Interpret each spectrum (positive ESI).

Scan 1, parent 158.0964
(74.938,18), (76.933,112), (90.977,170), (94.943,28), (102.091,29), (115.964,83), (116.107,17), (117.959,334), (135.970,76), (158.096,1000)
Likely inorganic or metal-containing ion. Retention time: 8.4 min.

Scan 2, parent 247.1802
(81.070,78) (C6H9+), (121.101,87) (C9H13+), (124.087,206), (134.097,58) (C9H12N+), (172.884,64), (176.143,101) (C12H18N+ (loss of C3H5NO)), (182.787,59), (188.143,90) (C13H18N+ (loss of C2H5NO)), (247.180,1000) (C15H23N2O+ precursor)
Best ion formula, uncertain: C15H23N2O+. Retention time: 8.4 min.
Possible structures for C15H22N2O [M+H]+ (probability): CC(=O)NCCCCNCC=Cc1ccccc1 (14%); not listed (86%)

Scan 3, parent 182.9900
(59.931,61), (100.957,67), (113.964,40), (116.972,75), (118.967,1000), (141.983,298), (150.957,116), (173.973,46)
Likely inorganic or metal-containing ion. Retention time: 8.4 min.

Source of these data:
Sample origin: Rattus norvegicus
Acquired on: Q Exactive
Preparation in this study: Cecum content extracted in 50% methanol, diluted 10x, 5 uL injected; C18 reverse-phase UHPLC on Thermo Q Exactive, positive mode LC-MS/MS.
This injection: material: cecum; method: C18 reverse phase, positive mode, Q Exactive; setting: site MI; extract: 50% MeOH
Data set: CMI - SEED - Cecum Metabolomics
